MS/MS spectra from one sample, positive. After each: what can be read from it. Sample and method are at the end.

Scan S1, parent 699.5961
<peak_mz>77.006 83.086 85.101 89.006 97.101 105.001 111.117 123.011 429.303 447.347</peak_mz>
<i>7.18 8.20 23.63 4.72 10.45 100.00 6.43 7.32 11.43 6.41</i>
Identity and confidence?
Tentative composition C42H83O5S+. Retention 681 s.
Candidates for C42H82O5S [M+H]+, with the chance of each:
  octadecyl 3-(3-octadecoxy-3-oxopropyl)sulfinylpropanoate, CCCCCCCCCCCCCCCCCCOC(=O)CCS(=O)CCC(=O)OCCCCCCCCCCCCCCCCCC 0.23
  CC(C)CCCCCCCCCCCCCCCOC(=O)CC[S+]([O-])CCC(=O)OCCCCCCCCCCCCCCCC(C)C (in silico) 0.03
  something else 0.74
Peak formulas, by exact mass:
  77.006 = C2H5OS+
  83.086 = C6H11+
  85.101 = C6H13+
  89.006 = C3H5OS+
  97.101 = C7H13+
  105.001 = C3H5O2S+
  111.117 = C8H15+
  123.011 = C3H7O3S+
  429.303 = C24H45O4S+

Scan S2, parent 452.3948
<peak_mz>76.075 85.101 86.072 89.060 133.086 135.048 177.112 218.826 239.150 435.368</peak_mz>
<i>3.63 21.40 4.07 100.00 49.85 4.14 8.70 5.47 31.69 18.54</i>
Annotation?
[M+NH4]+ of C24H50O6; probably CCCCCCCCCCCCCCOCCOCCOCCOCCOCCO or a near isomer. Class: Organooxygen compounds. Retention 682 s.
Candidates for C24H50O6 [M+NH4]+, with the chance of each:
  CCCCCCCCCCCCCCOCCOCCOCCOCCOCCO 0.73
  something else 0.27
Peak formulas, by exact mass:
  85.101 = C6H13+
  239.150 = C10H23O6+
  435.368 = C24H51O6+ (loss of NH3)

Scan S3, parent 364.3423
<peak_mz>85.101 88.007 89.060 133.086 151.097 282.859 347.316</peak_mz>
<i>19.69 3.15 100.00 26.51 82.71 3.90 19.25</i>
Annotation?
Tentatively 2-[2-(2-tetradecoxyethoxy)ethoxy]ethanol, CCCCCCCCCCCCCCOCCOCCOCCO or a related isomer (C20H42O4, [M+NH4]+). Class: Organooxygen compounds. Retention 682 s.
Candidates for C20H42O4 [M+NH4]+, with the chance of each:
  2-[2-(2-tetradecoxyethoxy)ethoxy]ethanol, CCCCCCCCCCCCCCOCCOCCOCCO 0.61
  something else 0.39
Peak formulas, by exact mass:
  85.101 = C6H13+
  151.097 = C6H15O4+
  347.316 = C20H43O4+ (loss of NH3)

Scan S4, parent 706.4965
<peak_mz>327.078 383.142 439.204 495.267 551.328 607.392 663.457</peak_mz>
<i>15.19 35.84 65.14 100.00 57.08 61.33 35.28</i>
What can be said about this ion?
Candidate ion formulas, none certain: C44H69NO4P+ (95% of fragment height). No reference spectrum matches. Retention 684 s.

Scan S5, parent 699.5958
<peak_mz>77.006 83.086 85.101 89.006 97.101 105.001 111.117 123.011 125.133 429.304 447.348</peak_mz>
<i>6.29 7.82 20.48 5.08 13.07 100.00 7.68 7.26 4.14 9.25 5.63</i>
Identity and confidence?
Tentative composition C42H83O5S+. Retention 687 s.
Candidates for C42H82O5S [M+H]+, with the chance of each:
  octadecyl 3-(3-octadecoxy-3-oxopropyl)sulfinylpropanoate, CCCCCCCCCCCCCCCCCCOC(=O)CCS(=O)CCC(=O)OCCCCCCCCCCCCCCCCCC 0.23
  CC(C)CCCCCCCCCCCCCCCOC(=O)CC[S+]([O-])CCC(=O)OCCCCCCCCCCCCCCCC(C)C (in silico) 0.03
  something else 0.74
Peak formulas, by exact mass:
  77.006 = C2H5OS+
  83.086 = C6H11+
  85.101 = C6H13+
  89.006 = C3H5OS+
  97.101 = C7H13+
  105.001 = C3H5O2S+
  111.117 = C8H15+
  123.011 = C3H7O3S+
  125.133 = C9H17+
  429.304 = C24H45O4S+

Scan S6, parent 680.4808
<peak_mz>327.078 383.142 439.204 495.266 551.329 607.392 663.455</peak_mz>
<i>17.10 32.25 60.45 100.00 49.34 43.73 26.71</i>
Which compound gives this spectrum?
[M+NH4]+ of C42H63O4P, probably Tris(2,4-di-tert-butylphenyl)phosphate, CC(C)(C)c1ccc(OP(=O)(Oc2ccc(C(C)(C)C)cc2C(C)(C)C)Oc2ccc(C(C)(C)C)cc2C(C)(C)C)c(C(C)(C)C)c1. Class: Organic phosphoric acids and derivatives. Retention 690 s.
Candidates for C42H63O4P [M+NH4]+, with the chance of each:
  Tris(2,4-di-tert-butylphenyl)phosphate, CC(C)(C)c1ccc(OP(=O)(Oc2ccc(C(C)(C)C)cc2C(C)(C)C)Oc2ccc(C(C)(C)C)cc2C(C)(C)C)c(C(C)(C)C)c1 0.84
  something else 0.16
Peak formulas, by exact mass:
  327.078 = C18H16O4P+
  383.142 = C22H24O4P+
  439.204 = C26H32O4P+
  495.266 = C30H40O4P+
  551.329 = C34H48O4P+
  607.392 = C38H56O4P+ (loss of C4H11N)
  663.455 = C42H64O4P+ (loss of NH3)

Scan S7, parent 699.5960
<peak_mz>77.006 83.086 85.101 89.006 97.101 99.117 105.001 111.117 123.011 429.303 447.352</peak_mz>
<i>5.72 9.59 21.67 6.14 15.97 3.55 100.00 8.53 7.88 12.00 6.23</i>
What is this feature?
Tentative composition C42H83O5S+. Retention 692 s.
Candidates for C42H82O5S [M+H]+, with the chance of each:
  octadecyl 3-(3-octadecoxy-3-oxopropyl)sulfinylpropanoate, CCCCCCCCCCCCCCCCCCOC(=O)CCS(=O)CCC(=O)OCCCCCCCCCCCCCCCCCC 0.23
  CC(C)CCCCCCCCCCCCCCCOC(=O)CC[S+]([O-])CCC(=O)OCCCCCCCCCCCCCCCC(C)C (in silico) 0.03
  something else 0.74
Peak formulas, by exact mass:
  77.006 = C2H5OS+
  83.086 = C6H11+
  85.101 = C6H13+
  89.006 = C3H5OS+
  97.101 = C7H13+
  105.001 = C3H5O2S+
  111.117 = C8H15+
  123.011 = C3H7O3S+
  429.303 = C24H45O4S+
  447.352 = C25H51O4S+

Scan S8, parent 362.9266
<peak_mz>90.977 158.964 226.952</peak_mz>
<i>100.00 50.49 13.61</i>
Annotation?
Probably not a sample metabolite as such: salt cluster ion, C5H5O10Na6+. Retention 699 s.

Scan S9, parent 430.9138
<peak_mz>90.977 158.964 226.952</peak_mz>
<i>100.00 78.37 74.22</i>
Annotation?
Probably not a sample metabolite as such: salt cluster ion, C6H6O12Na7+. Retention 701 s.

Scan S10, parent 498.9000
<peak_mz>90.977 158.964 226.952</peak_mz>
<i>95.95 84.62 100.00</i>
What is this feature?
Probably not a sample metabolite as such: salt cluster ion, C7H3O10F6Na6+. Retention 701 s.

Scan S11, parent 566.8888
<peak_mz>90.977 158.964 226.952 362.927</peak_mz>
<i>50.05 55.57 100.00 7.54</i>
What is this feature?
Likely inorganic or metal-containing ion. Retention 703 s.

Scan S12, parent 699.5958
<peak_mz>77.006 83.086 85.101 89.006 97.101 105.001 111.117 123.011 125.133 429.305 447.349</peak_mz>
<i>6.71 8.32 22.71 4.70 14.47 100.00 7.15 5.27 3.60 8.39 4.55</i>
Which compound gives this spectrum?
Tentative composition C42H83O5S+. Retention 705 s.
Candidates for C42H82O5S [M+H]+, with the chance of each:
  octadecyl 3-(3-octadecoxy-3-oxopropyl)sulfinylpropanoate, CCCCCCCCCCCCCCCCCCOC(=O)CCS(=O)CCC(=O)OCCCCCCCCCCCCCCCCCC 0.23
  CC(C)CCCCCCCCCCCCCCCOC(=O)CC[S+]([O-])CCC(=O)OCCCCCCCCCCCCCCCC(C)C (in silico) 0.03
  something else 0.74
Peak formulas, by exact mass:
  77.006 = C2H5OS+
  83.086 = C6H11+
  85.101 = C6H13+
  89.006 = C3H5OS+
  97.101 = C7H13+
  105.001 = C3H5O2S+
  111.117 = C8H15+
  123.011 = C3H7O3S+
  429.305 = C24H45O4S+

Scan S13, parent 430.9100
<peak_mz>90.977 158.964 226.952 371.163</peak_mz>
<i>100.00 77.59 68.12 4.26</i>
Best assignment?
Likely inorganic or metal-containing ion. Retention 707 s.

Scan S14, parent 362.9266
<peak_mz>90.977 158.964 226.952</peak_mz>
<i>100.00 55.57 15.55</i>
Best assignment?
Probably not a sample metabolite as such: salt cluster ion, C5H5O10Na6+. Retention 711 s.

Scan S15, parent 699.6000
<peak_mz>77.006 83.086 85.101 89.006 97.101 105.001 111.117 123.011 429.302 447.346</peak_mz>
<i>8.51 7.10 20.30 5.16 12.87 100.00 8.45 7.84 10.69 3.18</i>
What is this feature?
Tentative composition C42H83O5S+. Retention 711 s.
Candidates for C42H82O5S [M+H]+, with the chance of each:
  octadecyl 3-(3-octadecoxy-3-oxopropyl)sulfinylpropanoate, CCCCCCCCCCCCCCCCCCOC(=O)CCS(=O)CCC(=O)OCCCCCCCCCCCCCCCCCC 0.23
  CC(C)CCCCCCCCCCCCCCCOC(=O)CC[S+]([O-])CCC(=O)OCCCCCCCCCCCCCCCC(C)C (in silico) 0.03
  something else 0.74
Peak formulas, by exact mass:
  77.006 = C2H5OS+
  83.086 = C6H11+
  85.101 = C6H13+
  89.006 = C3H5OS+
  97.101 = C7H13+
  105.001 = C3H5O2S+
  111.117 = C8H15+
  123.011 = C3H7O3S+
  429.302 = C24H45O4S+

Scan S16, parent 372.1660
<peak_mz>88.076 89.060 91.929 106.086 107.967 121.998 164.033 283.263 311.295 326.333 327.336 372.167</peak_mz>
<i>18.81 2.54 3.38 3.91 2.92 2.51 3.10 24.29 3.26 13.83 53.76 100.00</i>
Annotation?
Tentative composition C17H26NO8+. This spectrum alone may not be enough to confirm it. Retention 711 s.

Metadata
Sample origin: Pseudo-nitzschia multiseries
Mass spectrometer: Q-Exactive
Sample: material: culture dissolved organic matter; extract: filtered (DOM)
Title: Pseudonitzschia Metabolomes
Repository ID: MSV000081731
